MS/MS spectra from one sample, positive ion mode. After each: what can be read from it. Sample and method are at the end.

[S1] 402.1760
367.1387 = 1000 <C18H23O8+ (loss of H2O + NH3)>
349.1281 = 674 <C18H21O7+ (loss of 2 H2O + NH3)>
321.1331 = 563 <C17H21O6+ (loss of CH7NO3)>
384.1422 = 424 <C18H24O9+•>
385.1476 = 412
384.1924 = 339
349.1646 = 313
303.1227 = 299 <C17H19O5+ (loss of CH9NO4)>
339.1435 = 250 <C17H23O7+ (loss of CH5NO2)>
331.1170 = 246
Annotation: Likely formula C18H24O9 ([M+NH4]+, ion C18H28NO9+). Confidence 0.87. RT = 273 s

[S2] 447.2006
429.1936 = 1000
383.1865 = 774 <C23H27O5+ (loss of CH2O2 + H2O)>
411.1800 = 661 <C24H27O6+ (loss of 2 H2O)>
189.0909 = 607 <C12H13O2+>
107.0860 = 590 <C8H11+>
429.1488 = 566
135.0807 = 555
119.0857 = 553 <C9H11+>
173.0961 = 543 <C12H13O+>
95.0860 = 534 <C7H11+>
Annotation: Likely formula C24H30O8 ([M+H]+, ion C24H31O8+). Confidence 0.72. RT = 375 s

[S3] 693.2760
319.1287 = 1000 <C16H19N2O5+>
301.1182 = 997 <C16H17N2O4+>
259.1077 = 498 <C14H15N2O3+>
204.0655 = 238 <C11H10NO3+>
337.1394 = 127 <C16H21N2O6+>
273.1237 = 57 <C15H17N2O3+>
675.2687 = 52 <C35H39N4O10+ (loss of H2O)>
325.1176 = 47
255.1134 = 46 <C15H15N2O2+>
172.0397 = 35
Annotation: Likely formula C35H40N4O11 ([M+H]+, ion C35H41N4O11+). Confidence 0.71. RT = 331 s

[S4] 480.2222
445.1796 = 1000
427.1728 = 547
399.1776 = 482
427.2146 = 433
463.1949 = 432
480.2210 = 416 <C24H34NO9+ (precursor)>
417.1919 = 394 <C23H29O7+ (loss of CH5NO2)>
119.0856 = 318 <C9H11+>
381.1684 = 287
123.0805 = 272 <C8H11O+>
Annotation: Likely formula C24H30O9 ([M+NH4]+, ion C24H34NO9+). Confidence 0.94. RT = 410 s

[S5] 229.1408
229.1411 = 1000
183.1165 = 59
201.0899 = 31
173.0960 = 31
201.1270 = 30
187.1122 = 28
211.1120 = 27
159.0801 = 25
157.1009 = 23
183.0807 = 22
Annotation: Best ion formula, uncertain: C10H22NaO4+. This ion alone may not settle the call. RT = 317 s

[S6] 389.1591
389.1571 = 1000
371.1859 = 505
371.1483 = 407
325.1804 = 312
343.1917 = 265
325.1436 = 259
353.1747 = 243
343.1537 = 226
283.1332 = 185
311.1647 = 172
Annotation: Precursor loses CH2O2 to 343.1537, CH2O2 + H2O to 325.1436. RT = 411 s

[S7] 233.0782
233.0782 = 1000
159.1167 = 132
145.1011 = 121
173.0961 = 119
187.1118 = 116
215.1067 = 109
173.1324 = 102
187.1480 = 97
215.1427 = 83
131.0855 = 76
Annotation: Likely formula C11H14O4 ([M+Na]+, ion C11H14NaO4+). RT = 374 s

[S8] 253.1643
103.0757 = 1000 <C5H11O2+ (loss of C6H14O4)>
89.0602 = 718 <C4H9O2+ (loss of C7H16O4)>
133.0860 = 355 <C6H13O3+ (loss of C5H12O3)>
147.1007 = 159
235.1423 = 61
235.1072 = 46
161.0954 = 44
119.0852 = 42 <C9H11+ (loss of C2H14O6)>
105.0697 = 40
165.0899 = 39
Annotation: [M+H]+ of C11H24O6, probably 2,5,8,11,14-Pentaoxahexadecan-16-ol, COCCOCCOCCOCCOCCO. Likely class: Organooxygen compounds. Confidence 0.80. RT = 229 s.
Structure candidates for C11H24O6 [M+H]+, most likely first: 2,5,8,11,14-Pentaoxahexadecan-16-ol, COCCOCCOCCOCCOCCO 0.80; other 0.20

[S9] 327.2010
89.0602 = 1000 <C4H9O2+>
133.0860 = 510 <C6H13O3+ (loss of C8H18O5)>
177.1125 = 76 <C8H17O4+ (loss of C6H14O4)>
309.1261 = 38
87.0446 = 33
Annotation: Tentatively heptaethylene glycol, OCCOCCOCCOCCOCCOCCOCCO or a related isomer (C14H30O8, [M+H]+). Confidence 0.67. RT = 227 s.
Structure candidates for C14H30O8 [M+H]+, most likely first: heptaethylene glycol, OCCOCCOCCOCCOCCOCCOCCO 0.13; other 0.87

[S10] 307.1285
307.1297 = 1000 <C15H19N2O5+ (precursor)>
289.1180 = 209 <C15H17N2O4+ (loss of H2O)>
289.1541 = 129
162.0913 = 94 <C10H12NO+ (loss of C5H7NO4)>
261.1227 = 67
290.1061 = 59
173.0960 = 53 <C12H13O+ (loss of C3H6N2O4)>
271.1060 = 53
167.0819 = 47 <C8H11N2O2+ (loss of C7H8O3)>
125.0713 = 45 <C6H9N2O+ (loss of C9H10O4)>
Annotation: Likely formula C15H18N2O5 ([M+H]+, ion C15H19N2O5+). Confidence 0.75. RT = 200 s

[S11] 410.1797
375.1426 = 1000
375.1813 = 895
393.1536 = 849
347.1486 = 692 <C19H23O6+ (loss of CH5NO2)>
329.1381 = 560 <C19H21O5+ (loss of CH7NO3)>
357.1701 = 517
357.1323 = 432
329.1750 = 431
311.1640 = 315
301.1432 = 309 <C18H21O4+ (loss of C2H7NO4)>
Annotation: Likely formula C20H24O8 ([M+NH4]+, ion C20H28NO8+). Confidence 0.94. RT = 375 s

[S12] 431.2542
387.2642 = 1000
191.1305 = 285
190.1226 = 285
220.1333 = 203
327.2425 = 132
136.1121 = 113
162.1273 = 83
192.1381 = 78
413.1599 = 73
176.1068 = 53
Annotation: Fragments with one fitting formula: 136.1121 C9H14N+. Formula candidates: C24H35N2O5+ (70% of fragment height). RT = 324 s

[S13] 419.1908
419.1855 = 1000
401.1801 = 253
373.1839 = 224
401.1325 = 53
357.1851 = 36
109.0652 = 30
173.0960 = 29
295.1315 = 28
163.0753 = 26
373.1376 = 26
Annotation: Fragments with one fitting formula: 109.0652 C7H9O+. RT = 213 s

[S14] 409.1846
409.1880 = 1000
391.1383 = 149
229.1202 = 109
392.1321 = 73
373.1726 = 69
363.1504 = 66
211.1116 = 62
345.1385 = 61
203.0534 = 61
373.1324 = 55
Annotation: Unknown. RT = 250 s

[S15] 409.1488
391.1328 = 1000
374.1237 = 596
345.1317 = 562
373.1695 = 529
257.1169 = 488 <C16H17O3+ (loss of C4H8O6)>
373.1223 = 475
391.1785 = 440
327.1222 = 424 <C19H19O5+ (loss of CH6O4)>
363.1441 = 401 <C19H23O7+ (loss of CH2O2)>
392.1314 = 391
Annotation: The ion is C20H25O9+. Likely class: Prenol lipids. Confidence 0.96. RT = 293 s

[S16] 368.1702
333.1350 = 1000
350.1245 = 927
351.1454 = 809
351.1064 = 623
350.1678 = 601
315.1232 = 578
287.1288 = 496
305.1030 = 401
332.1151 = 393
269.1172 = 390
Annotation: Precursor loses NH3 to 351.1454, H2O + NH3 to 333.1350. RT = 223 s

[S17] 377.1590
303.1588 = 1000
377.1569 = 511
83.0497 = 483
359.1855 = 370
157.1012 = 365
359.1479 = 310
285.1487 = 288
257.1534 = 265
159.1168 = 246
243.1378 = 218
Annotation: Precursor loses C2H2O3 to 303.1588. Fragments with one fitting formula: 159.1168 C12H15+, 157.1012 C12H13+, 83.0497 C5H7O+. RT = 413 s

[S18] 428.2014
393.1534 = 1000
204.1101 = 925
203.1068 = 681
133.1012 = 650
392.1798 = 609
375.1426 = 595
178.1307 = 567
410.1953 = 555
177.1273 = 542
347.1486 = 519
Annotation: Fragments with one fitting formula: 133.1012 C10H13+. RT = 359 s

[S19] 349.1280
349.1294 = 1000 <C18H21O7+ (precursor)>
331.1200 = 422
331.1575 = 389
285.1131 = 302 <C17H17O4+ (loss of CH2O2 + H2O)>
303.1238 = 299 <C17H19O5+ (loss of CH2O2)>
285.1490 = 283
303.1617 = 218
257.1169 = 215 <C16H17O3+ (loss of C2H4O4)>
201.0907 = 211 <C13H13O2+ (loss of C5H8O5)>
313.1447 = 210
Annotation: Likely formula C18H20O7 ([M+H]+, ion C18H21O7+). Confidence 0.79. RT = 274 s

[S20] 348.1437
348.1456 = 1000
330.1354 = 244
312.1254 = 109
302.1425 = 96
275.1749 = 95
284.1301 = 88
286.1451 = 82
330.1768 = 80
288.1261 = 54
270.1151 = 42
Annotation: The ion is C18H22NO6+. RT = 253 s

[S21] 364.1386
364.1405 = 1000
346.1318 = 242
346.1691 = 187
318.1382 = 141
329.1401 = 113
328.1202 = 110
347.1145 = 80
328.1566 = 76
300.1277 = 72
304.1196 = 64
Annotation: Likely formula C18H21NO7 ([M+H]+, ion C18H22NO7+). RT = 244 s

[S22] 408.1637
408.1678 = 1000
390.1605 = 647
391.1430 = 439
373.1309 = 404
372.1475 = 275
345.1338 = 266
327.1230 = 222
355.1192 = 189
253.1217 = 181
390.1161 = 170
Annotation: Best ion formula, uncertain: C20H26NO8+. A better scan would help confirm this. RT = 239 s

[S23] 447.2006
447.2005 = 1000 <C24H31O8+ (precursor)>
429.1875 = 688
383.1817 = 409
161.0966 = 398 <C11H13O+>
159.1171 = 384 <C12H15+>
107.0860 = 371 <C8H11+>
187.1115 = 358 <C13H15O+>
95.0859 = 352 <C7H11+>
145.1012 = 352 <C11H13+>
411.1742 = 352
Annotation: The ion is C24H31O8+. Confidence 0.94. RT = 430 s

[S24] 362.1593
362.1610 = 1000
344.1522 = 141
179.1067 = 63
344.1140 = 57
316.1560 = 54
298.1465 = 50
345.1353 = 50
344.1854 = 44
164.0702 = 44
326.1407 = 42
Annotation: The ion is C19H24NO6+. RT = 275 s

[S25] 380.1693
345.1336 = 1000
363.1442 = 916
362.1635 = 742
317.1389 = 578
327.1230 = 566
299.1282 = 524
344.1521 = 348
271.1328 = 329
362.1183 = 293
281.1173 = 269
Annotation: Precursor loses NH3 to 363.1442, H2O + NH3 to 345.1336. RT = 285 s

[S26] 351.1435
351.1425 = 1000 <C18H23O7+ (precursor)>
334.1656 = 698
333.1340 = 612 <C18H21O6+ (loss of H2O)>
287.1282 = 518 <C17H19O4+ (loss of CH2O2 + H2O)>
245.1171 = 442 <C15H17O3+ (loss of C3H6O4)>
305.1382 = 428 <C17H21O5+ (loss of CH2O2)>
259.1331 = 384 <C16H19O3+ (loss of C2H4O4)>
315.1591 = 377
173.0958 = 362 <C12H13O+ (loss of C6H10O6)>
217.1223 = 362 <C14H17O2+ (loss of C4H6O5)>
Annotation: Likely formula C18H22O7 ([M+H]+, ion C18H23O7+). Confidence 0.87. RT = 325 s.
Structure candidates for C18H22O7 [M+H]+, most likely first: CCc1oc(=O)cc2c1CC1OC(=O)C3(C)C(O)C(O)C(O)C2(C)C13 0.08; CC1C(=O)OC2CC34C5CC(C(C)(C)C)C3C(=O)OC4(C(=O)O5)C21O 0.03; other 0.89

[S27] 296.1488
279.1222 = 1000
189.1271 = 637 <C13H17O+ (loss of C2H5NO4)>
261.1116 = 505 <C15H17O4+ (loss of H2O + NH3)>
215.1063 = 432 <C14H15O2+ (loss of CH7NO3)>
233.1168 = 244 <C14H17O3+ (loss of CH5NO2)>
159.1165 = 238 <C12H15+ (loss of C3H7NO5)>
171.1165 = 197 <C13H15+ (loss of C2H7NO5)>
187.1115 = 149 <C13H15O+ (loss of C2H7NO4)>
243.1011 = 142 <C15H15O3+ (loss of 2 H2O + NH3)>
199.1109 = 73
Annotation: Likely formula C15H18O5 ([M+NH4]+, ion C15H22NO5+). Confidence 1.00. RT = 417 s

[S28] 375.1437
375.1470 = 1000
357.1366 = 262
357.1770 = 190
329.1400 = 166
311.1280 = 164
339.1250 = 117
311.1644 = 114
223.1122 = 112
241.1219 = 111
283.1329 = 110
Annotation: Precursor loses CH2O2 to 329.1400, CH2O2 + H2O to 311.1280. RT = 302 s

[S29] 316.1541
316.1561 = 1000 <C18H22NO4+ (precursor)>
136.0758 = 119 <C8H10NO+ (loss of C10H12O3)>
298.1479 = 53
281.1023 = 31
298.1117 = 30
272.1720 = 24
272.1379 = 23
148.0756 = 20 <C9H10NO+ (loss of C9H12O3)>
280.1339 = 19 <C18H18NO2+ (loss of 2 H2O)>
160.0756 = 19 <C10H10NO+ (loss of C8H12O3)>
Annotation: Likely formula C18H21NO4 ([M+H]+, ion C18H22NO4+). Confidence 0.87. RT = 207 s.
Structure candidates for C18H21NO4 [M+H]+, most likely first: oxycodone, COc1ccc2c3c1OC1C(=O)CCC4(O)C(C2)N(C)CCC314 0.09; methyl 4-[3-(4-methoxyanilino)propoxy]benzoate, COC(=O)c1ccc(OCCCNc2ccc(OC)cc2)cc1 0.04; CC1=C(C)CC(C(=O)NCC(=O)c2ccccc2)C(C(=O)O)C1 0.04; other 0.83

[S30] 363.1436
363.1423 = 1000 <C19H23O7+ (precursor)>
345.1706 = 614
345.1330 = 582 <C19H21O6+ (loss of H2O)>
327.1595 = 454
299.1279 = 449 <C18H19O4+ (loss of CH2O2 + H2O)>
299.1644 = 434
317.1383 = 408 <C18H21O5+ (loss of CH2O2)>
281.1537 = 327
257.1174 = 316 <C16H17O3+ (loss of C3H6O4)>
229.1223 = 290 <C15H17O2+ (loss of C4H6O5)>
Annotation: Likely formula C19H22O7 ([M+H]+, ion C19H23O7+). Confidence 0.89. RT = 338 s

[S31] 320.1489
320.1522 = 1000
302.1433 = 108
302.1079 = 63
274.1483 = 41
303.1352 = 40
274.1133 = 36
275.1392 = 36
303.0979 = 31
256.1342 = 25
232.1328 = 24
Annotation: Precursor loses CH2O2 + H2O to 256.1342. RT = 204 s

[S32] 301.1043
301.1038 = 1000 <C15H18NaO5+ (precursor)>
283.2032 = 146
255.1372 = 135
283.1325 = 130
175.1117 = 123 <C12H15O+ (loss of C3H3NaO4)>
185.1324 = 121
255.1735 = 121
159.1169 = 106 <C12H15+ (loss of C3H3NaO5)>
133.1011 = 103 <C10H13+ (loss of C5H5NaO5)>
183.1169 = 101 <C14H15+ (loss of CH3NaO5)>
Annotation: Likely formula C15H18O5 ([M+Na]+, ion C15H18NaO5+). This ion alone may not settle the call. Confidence 0.90. RT = 422 s

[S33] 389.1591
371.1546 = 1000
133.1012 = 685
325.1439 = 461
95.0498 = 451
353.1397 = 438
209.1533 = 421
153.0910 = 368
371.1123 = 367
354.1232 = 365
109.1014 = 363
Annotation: Precursor loses H2O + NH3 to 354.1232, 2 H2O to 353.1397, CH2O2 + H2O to 325.1439. Fragments with one fitting formula: 133.1012 C10H13+, 109.1014 C8H13+, 95.0498 C6H7O+. RT = 225 s

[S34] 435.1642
417.2008 = 1000
417.1430 = 808
399.1848 = 667
371.1451 = 633
189.0911 = 602 <C12H13O2+>
353.1756 = 595
109.0651 = 588 <C7H9O+>
135.0805 = 573
119.0857 = 568 <C9H11+>
371.1905 = 548
Annotation: Best ion formula, uncertain: C22H27O9+. A better scan would help confirm this. Confidence 0.73. RT = 347 s

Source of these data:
Source given for the study: environmental samples
Instrument: Q Exactive
Preparation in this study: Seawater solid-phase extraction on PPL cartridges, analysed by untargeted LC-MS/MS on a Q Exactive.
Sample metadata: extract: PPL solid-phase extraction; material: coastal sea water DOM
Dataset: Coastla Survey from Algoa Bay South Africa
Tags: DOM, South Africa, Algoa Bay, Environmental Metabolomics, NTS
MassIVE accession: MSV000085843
